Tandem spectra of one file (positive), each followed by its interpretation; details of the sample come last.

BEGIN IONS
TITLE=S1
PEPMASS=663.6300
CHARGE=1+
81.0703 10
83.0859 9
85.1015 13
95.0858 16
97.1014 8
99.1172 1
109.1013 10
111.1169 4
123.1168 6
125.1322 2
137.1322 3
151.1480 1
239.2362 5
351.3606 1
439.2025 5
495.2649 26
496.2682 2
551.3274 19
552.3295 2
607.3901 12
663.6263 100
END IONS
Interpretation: Low-mass fragments fit 151.1480 C11H19+, 137.1322 C10H17+, 125.1322 C9H17+, 123.1168 C9H15+, 111.1169 C8H15+, 109.1013 C8H13+, 99.1172 C7H15+, 97.1014 C7H13+, 95.0858 C7H11+, 85.1015 C6H13+, 83.0859 C6H11+, 81.0703 C6H9+. Elutes at 18.8 min. Energy setting: 25.

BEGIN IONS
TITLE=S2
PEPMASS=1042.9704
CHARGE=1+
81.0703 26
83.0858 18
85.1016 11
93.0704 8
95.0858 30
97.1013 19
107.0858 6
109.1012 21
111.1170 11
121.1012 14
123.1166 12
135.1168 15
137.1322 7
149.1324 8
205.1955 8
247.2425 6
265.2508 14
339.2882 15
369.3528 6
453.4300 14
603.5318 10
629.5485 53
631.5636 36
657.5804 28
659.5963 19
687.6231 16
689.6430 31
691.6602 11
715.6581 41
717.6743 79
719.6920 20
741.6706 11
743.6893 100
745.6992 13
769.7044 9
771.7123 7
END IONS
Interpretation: Ion formula probably C67H128NO6+. Elutes at 18.8 min. Energy setting: 25.
Peak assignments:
- 81.0703 = C6H9+
- 83.0858 = C6H11+
- 85.1016 = C6H13+
- 93.0704 = C7H9+
- 95.0858 = C7H11+
- 97.1013 = C7H13+
- 107.0858 = C8H11+
- 109.1012 = C8H13+
- 111.1170 = C8H15+
- 121.1012 = C9H13+
- 123.1166 = C9H15+
- 135.1168 = C10H15+
- 137.1322 = C10H17+
- 149.1324 = C11H17+
- 205.1955 = C15H25+
- 247.2425 = C18H31+
- 369.3528 = C27H45+
- 453.4300 = C29H57O3+
- 657.5804 = C43H77O4+
- 659.5963 = C43H79O4+
- 689.6430 = C45H85O4+
- 691.6602 = C45H87O4+
- 715.6581 = C47H87O4+
- 717.6743 = C47H89O4+
- 719.6920 = C47H91O4+
- 743.6893 = C49H91O4+

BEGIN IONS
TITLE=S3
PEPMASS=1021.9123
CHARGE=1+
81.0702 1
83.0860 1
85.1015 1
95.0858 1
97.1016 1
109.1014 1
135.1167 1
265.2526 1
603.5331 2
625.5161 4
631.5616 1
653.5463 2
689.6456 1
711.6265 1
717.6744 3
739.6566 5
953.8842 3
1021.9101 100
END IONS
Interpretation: Ion C65H122NaO6+, likely [M+Na]+ of C65H122O6; structure open. Class: Glycerolipids. This scan alone may not settle the call. Elutes at 18.8 min. Energy setting: 25.
Peak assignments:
- 81.0702 = C6H9+
- 83.0860 = C6H11+
- 85.1015 = C6H13+
- 95.0858 = C7H11+
- 97.1016 = C7H13+
- 109.1014 = C8H13+
- 135.1167 = C10H15+
- 265.2526 = C18H33O+
- 625.5161 = C39H70NaO4+
- 653.5463 = C41H74NaO4+
- 689.6456 = C45H85O4+
- 711.6265 = C45H84NaO4+
- 739.6566 = C47H88NaO4+
- 1021.9101 = C65H122NaO6+ precursor

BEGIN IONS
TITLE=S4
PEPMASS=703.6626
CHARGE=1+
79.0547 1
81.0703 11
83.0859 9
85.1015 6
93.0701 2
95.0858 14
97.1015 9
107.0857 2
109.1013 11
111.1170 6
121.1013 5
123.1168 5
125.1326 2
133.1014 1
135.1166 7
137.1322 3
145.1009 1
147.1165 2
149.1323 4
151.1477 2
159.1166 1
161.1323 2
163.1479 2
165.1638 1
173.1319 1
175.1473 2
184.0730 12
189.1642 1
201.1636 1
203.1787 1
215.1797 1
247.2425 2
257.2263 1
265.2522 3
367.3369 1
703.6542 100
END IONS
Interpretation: Low-mass fragments fit 165.1638 C12H21+, 163.1479 C12H19+, 161.1323 C12H17+, 159.1166 C12H15+, 151.1477 C11H19+, 149.1323 C11H17+, 147.1165 C11H15+, 145.1009 C11H13+, 137.1322 C10H17+, 135.1166 C10H15+, 133.1014 C10H13+, 125.1326 C9H17+, 123.1168 C9H15+, 121.1013 C9H13+, 111.1170 C8H15+, 109.1013 C8H13+, 107.0857 C8H11+, 97.1015 C7H13+, 95.0858 C7H11+, 93.0701 C7H9+, 85.1015 C6H13+, 83.0859 C6H11+, 81.0703 C6H9+, 79.0547 C6H7+. Elutes at 18.7 min. Energy setting: 25.

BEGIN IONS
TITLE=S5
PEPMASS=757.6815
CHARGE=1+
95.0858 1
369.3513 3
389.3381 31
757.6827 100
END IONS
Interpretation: Tentatively the lipid CE 24:1 (C51H90O2, [M+Na]+). Elutes at 18.7 min. Energy setting: 25.
Peak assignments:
- 95.0858 = C7H11+
- 369.3513 = C27H45+
- 389.3381 = C24H46NaO2+
- 757.6827 = C51H90NaO2+ precursor

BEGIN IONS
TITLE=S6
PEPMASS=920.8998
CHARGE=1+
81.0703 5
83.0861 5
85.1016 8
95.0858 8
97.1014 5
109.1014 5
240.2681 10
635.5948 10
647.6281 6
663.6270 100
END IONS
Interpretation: Ion C59H118NO5+, likely [M+NH4]+ of C59H114O5; structure open. This scan alone may not settle the call. Elutes at 18.8 min. Energy setting: 25.
Peak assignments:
- 81.0703 = C6H9+
- 83.0861 = C6H11+
- 85.1016 = C6H13+
- 95.0858 = C7H11+
- 97.1014 = C7H13+
- 109.1014 = C8H13+
- 240.2681 = C16H34N+
- 663.6270 = C43H83O4+

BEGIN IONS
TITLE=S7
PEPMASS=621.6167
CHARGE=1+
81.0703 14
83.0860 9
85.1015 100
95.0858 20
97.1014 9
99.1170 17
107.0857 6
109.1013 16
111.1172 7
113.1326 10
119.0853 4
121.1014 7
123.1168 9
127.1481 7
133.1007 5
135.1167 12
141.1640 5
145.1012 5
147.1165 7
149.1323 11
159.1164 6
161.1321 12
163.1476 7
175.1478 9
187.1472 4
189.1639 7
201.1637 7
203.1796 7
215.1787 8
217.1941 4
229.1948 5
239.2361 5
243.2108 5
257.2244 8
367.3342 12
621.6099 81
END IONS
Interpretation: Formula candidates: C41H81O3+, score 0.88. Top candidate: [M+H]+ of C41H80O3. Assuming C41H81O3+: fragment formulas: 243.2108 C18H27+, 239.2361 C16H31O+, 229.1948 C17H25+, 215.1787 C16H23+, 203.1796 C15H23+, 201.1637 C15H21+, 189.1639 C14H21+, 175.1478 C13H19+, 163.1476 C12H19+, 161.1321 C12H17+, 159.1164 C12H15+, 149.1323 C11H17+, 147.1165 C11H15+, 145.1012 C11H13+, 141.1640 C10H21+, 135.1167 C10H15+, 133.1007 C10H13+, 127.1481 C9H19+, 123.1168 C9H15+, 121.1014 C9H13+, 119.0853 C9H11+, 113.1326 C8H17+, 111.1172 C8H15+, 109.1013 C8H13+, 107.0857 C8H11+, 99.1170 C7H15+, 97.1014 C7H13+, 95.0858 C7H11+, 85.1015 C6H13+, 83.0860 C6H11+, 81.0703 C6H9+. Elutes at 18.8 min. Energy setting: 25.

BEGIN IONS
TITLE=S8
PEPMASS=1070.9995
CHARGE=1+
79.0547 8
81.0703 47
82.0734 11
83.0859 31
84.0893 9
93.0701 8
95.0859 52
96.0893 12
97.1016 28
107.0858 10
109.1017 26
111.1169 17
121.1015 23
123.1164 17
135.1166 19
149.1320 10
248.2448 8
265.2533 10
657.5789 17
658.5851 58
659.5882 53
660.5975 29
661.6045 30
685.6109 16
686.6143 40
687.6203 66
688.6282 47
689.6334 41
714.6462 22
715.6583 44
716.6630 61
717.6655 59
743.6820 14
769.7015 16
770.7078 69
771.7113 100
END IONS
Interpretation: The ion is C69H132NO6+. This scan alone may not settle the call. Elutes at 18.6 min. Energy setting: 25.

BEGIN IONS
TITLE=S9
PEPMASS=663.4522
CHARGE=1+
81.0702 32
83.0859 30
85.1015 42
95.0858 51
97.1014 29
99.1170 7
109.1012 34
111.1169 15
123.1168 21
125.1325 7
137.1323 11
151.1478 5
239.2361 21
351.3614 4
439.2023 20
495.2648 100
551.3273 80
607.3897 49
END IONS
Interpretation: Ion formula probably C42H64O4P+. The call may need more than this one scan. The spectrum may be mixed. Elutes at 18.8 min. Energy setting: 25.
Peak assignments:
- 81.0702 = C6H9+
- 83.0859 = C6H11+
- 85.1015 = C6H13+
- 95.0858 = C7H11+
- 97.1014 = C7H13+
- 99.1170 = C7H15+
- 109.1012 = C8H13+
- 111.1169 = C8H15+
- 123.1168 = C9H15+
- 125.1325 = C9H17+
- 137.1323 = C10H17+
- 151.1478 = C11H19+
- 239.2361 = C16H31O+
- 351.3614 = C24H47O+
- 439.2023 = C26H32O4P+
- 495.2648 = C30H40O4P+ (C12H24 lost)
- 551.3273 = C34H48O4P+ (C8H16 lost)
- 607.3897 = C38H56O4P+ (C4H8 lost)
Candidates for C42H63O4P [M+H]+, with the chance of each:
- 36% Tris(2,4-di-tert-butylphenyl)phosphate, CC(C)(C)c1ccc(OP(=O)(Oc2ccc(C(C)(C)C)cc2C(C)(C)C)Oc2ccc(C(C)(C)C)cc2C(C)(C)C)c(C(C)(C)C)c1
- 8% tris(3,5-ditert-butylphenyl) phosphate, CC(C)(C)c1cc(OP(=O)(Oc2cc(C(C)(C)C)cc(C(C)(C)C)c2)Oc2cc(C(C)(C)C)cc(C(C)(C)C)c2)cc(C(C)(C)C)c1
- 56% something else

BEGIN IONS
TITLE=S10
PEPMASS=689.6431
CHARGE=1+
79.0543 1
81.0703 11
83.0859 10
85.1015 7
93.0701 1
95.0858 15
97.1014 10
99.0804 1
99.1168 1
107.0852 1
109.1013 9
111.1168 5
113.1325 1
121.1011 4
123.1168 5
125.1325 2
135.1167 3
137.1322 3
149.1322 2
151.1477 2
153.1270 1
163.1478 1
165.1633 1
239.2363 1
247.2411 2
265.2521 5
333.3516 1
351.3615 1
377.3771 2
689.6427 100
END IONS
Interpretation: Ion formula probably C45H85O4+. Elutes at 18.7 min. Energy setting: 25.
Peak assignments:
- 79.0543 = C6H7+
- 81.0703 = C6H9+
- 83.0859 = C6H11+
- 85.1015 = C6H13+
- 93.0701 = C7H9+
- 95.0858 = C7H11+
- 97.1014 = C7H13+
- 99.0804 = C6H11O+
- 99.1168 = C7H15+
- 107.0852 = C8H11+
- 109.1013 = C8H13+
- 111.1168 = C8H15+
- 113.1325 = C8H17+
- 121.1011 = C9H13+
- 123.1168 = C9H15+
- 125.1325 = C9H17+
- 135.1167 = C10H15+
- 137.1322 = C10H17+
- 149.1322 = C11H17+
- 151.1477 = C11H19+
- 153.1270 = C10H17O+
- 163.1478 = C12H19+
- 165.1633 = C12H21+
- 239.2363 = C16H31O+
- 265.2521 = C18H33O+
- 333.3516 = C24H45+
- 351.3615 = C24H47O+
- 377.3771 = C26H49O+
- 689.6427 = C45H85O4+ precursor

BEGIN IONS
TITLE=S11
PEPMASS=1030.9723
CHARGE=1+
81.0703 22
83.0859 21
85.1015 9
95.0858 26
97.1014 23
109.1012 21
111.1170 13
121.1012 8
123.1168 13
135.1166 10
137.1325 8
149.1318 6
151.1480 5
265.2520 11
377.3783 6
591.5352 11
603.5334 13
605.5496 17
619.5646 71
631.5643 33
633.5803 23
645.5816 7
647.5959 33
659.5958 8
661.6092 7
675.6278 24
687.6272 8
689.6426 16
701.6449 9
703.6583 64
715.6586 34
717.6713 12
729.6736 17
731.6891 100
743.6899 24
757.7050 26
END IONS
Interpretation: Ion formula probably C66H128NO6+. Elutes at 18.7 min. Energy setting: 25.
Peak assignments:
- 81.0703 = C6H9+
- 83.0859 = C6H11+
- 85.1015 = C6H13+
- 95.0858 = C7H11+
- 97.1014 = C7H13+
- 109.1012 = C8H13+
- 111.1170 = C8H15+
- 121.1012 = C9H13+
- 123.1168 = C9H15+
- 135.1166 = C10H15+
- 137.1325 = C10H17+
- 149.1318 = C11H17+
- 151.1480 = C11H19+
- 265.2520 = C18H33O+
- 377.3783 = C26H49O+
- 591.5352 = C38H71O4+
- 603.5334 = C39H71O4+
- 605.5496 = C39H73O4+
- 619.5646 = C40H75O4+
- 631.5643 = C41H75O4+
- 633.5803 = C41H77O4+
- 645.5816 = C42H77O4+
- 647.5959 = C42H79O4+
- 659.5958 = C43H79O4+
- 675.6278 = C44H83O4+
- 687.6272 = C45H83O4+
- 689.6426 = C45H85O4+
- 701.6449 = C46H85O4+
- 703.6583 = C46H87O4+
- 715.6586 = C47H87O4+
- 743.6899 = C49H91O4+
- 757.7050 = C50H93O4+

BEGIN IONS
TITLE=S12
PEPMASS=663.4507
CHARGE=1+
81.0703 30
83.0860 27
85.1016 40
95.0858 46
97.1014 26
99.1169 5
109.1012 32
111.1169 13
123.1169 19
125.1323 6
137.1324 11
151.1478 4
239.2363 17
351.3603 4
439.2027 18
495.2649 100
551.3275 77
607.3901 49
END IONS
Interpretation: Ion formula probably C42H64O4P+. The call may need more than this one scan. The spectrum may be mixed. Elutes at 18.7 min. Energy setting: 25.
Peak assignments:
- 81.0703 = C6H9+
- 83.0860 = C6H11+
- 85.1016 = C6H13+
- 95.0858 = C7H11+
- 97.1014 = C7H13+
- 99.1169 = C7H15+
- 109.1012 = C8H13+
- 111.1169 = C8H15+
- 123.1169 = C9H15+
- 125.1323 = C9H17+
- 137.1324 = C10H17+
- 151.1478 = C11H19+
- 239.2363 = C16H31O+
- 439.2027 = C26H32O4P+
- 495.2649 = C30H40O4P+ (C12H24 lost)
- 551.3275 = C34H48O4P+ (C8H16 lost)
- 607.3901 = C38H56O4P+ (C4H8 lost)
Candidates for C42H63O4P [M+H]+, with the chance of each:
- 36% Tris(2,4-di-tert-butylphenyl)phosphate, CC(C)(C)c1ccc(OP(=O)(Oc2ccc(C(C)(C)C)cc2C(C)(C)C)Oc2ccc(C(C)(C)C)cc2C(C)(C)C)c(C(C)(C)C)c1
- 8% tris(3,5-ditert-butylphenyl) phosphate, CC(C)(C)c1cc(OP(=O)(Oc2cc(C(C)(C)C)cc(C(C)(C)C)c2)Oc2cc(C(C)(C)C)cc(C(C)(C)C)c2)cc(C(C)(C)C)c1
- 56% something else

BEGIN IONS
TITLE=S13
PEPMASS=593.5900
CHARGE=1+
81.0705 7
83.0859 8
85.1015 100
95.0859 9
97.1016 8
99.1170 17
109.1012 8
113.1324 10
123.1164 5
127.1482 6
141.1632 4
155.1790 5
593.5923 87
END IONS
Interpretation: Low-mass fragments fit 127.1482 C9H19+, 113.1324 C8H17+, 109.1012 C8H13+, 99.1170 C7H15+, 97.1016 C7H13+, 95.0859 C7H11+, 85.1015 C6H13+, 83.0859 C6H11+. Elutes at 18.6 min. Energy setting: 25.

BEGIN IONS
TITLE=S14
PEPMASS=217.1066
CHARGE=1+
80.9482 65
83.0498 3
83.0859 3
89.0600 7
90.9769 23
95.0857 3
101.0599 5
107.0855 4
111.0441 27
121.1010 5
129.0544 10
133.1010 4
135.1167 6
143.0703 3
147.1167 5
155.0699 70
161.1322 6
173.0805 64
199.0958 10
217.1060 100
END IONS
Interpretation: Ion C10H17O5+, likely [M+H]+ of C10H16O5; structure open. Elutes at 18.8 min. Energy setting: 25.
Peak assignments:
- 83.0498 = C5H7O+ (C5H10O4 lost)
- 83.0859 = C6H11+ (C4H6O5 lost)
- 89.0600 = C4H9O2+ (C6H8O3 lost)
- 95.0857 = C7H11+ (C3H6O5 lost)
- 101.0599 = C5H9O2+ (C5H8O3 lost)
- 107.0855 = C8H11+ (C2H6O5 lost)
- 111.0441 = C6H7O2+ (C4H10O3 lost)
- 121.1010 = C9H13+ (CH4O5 lost)
- 129.0544 = C6H9O3+ (C4H8O2 lost)
- 143.0703 = C7H11O3+ (C3H6O2 lost)
- 155.0699 = C8H11O3+ (C2H6O2 lost)
- 173.0805 = C8H13O4+ (C2H4O lost)
- 199.0958 = C10H15O4+ (H2O lost)
- 217.1060 = C10H17O5+ precursor
Candidates, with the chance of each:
- 29% Lactone G (AA-DEG), O=C1CCCCC(=O)OCCOCCO1 as [M+H]+
- 5% bis(2-hydroxyethyl) hexanedioate, O=C(CCCCC(=O)OCCO)OCCO as [M+H-H2O]+
- 66% something else

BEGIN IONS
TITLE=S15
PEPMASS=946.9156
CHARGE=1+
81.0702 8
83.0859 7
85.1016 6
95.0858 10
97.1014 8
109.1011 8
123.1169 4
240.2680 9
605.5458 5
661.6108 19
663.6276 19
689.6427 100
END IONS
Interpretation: Low-mass fragments fit 109.1011 C8H13+, 97.1014 C7H13+, 95.0858 C7H11+, 85.1016 C6H13+, 83.0859 C6H11+, 81.0702 C6H9+. Elutes at 18.8 min. Energy setting: 25.

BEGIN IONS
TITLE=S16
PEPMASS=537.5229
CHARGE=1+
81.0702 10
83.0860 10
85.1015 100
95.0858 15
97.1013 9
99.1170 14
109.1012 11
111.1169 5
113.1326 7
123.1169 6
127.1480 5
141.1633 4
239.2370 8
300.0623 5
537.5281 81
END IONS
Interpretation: Formula candidates: C35H69O3+, score 0.89. Top candidate: [M+H]+ of C35H68O3. Assuming C35H69O3+: fragment formulas: 239.2370 C16H31O+, 141.1633 C10H21+, 127.1480 C9H19+, 123.1169 C9H15+, 113.1326 C8H17+, 111.1169 C8H15+, 109.1012 C8H13+, 99.1170 C7H15+, 97.1013 C7H13+, 95.0858 C7H11+, 85.1015 C6H13+, 83.0860 C6H11+, 81.0702 C6H9+. Elutes at 18.7 min. Energy setting: 25.

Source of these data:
Sample origin: Homo sapiens
Mass spectrometer: ABI Sciex 6600 TripleTOF
Genotype: circLARP2 knockout
Strain: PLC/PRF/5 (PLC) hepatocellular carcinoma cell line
Material: Cultured cells
Sample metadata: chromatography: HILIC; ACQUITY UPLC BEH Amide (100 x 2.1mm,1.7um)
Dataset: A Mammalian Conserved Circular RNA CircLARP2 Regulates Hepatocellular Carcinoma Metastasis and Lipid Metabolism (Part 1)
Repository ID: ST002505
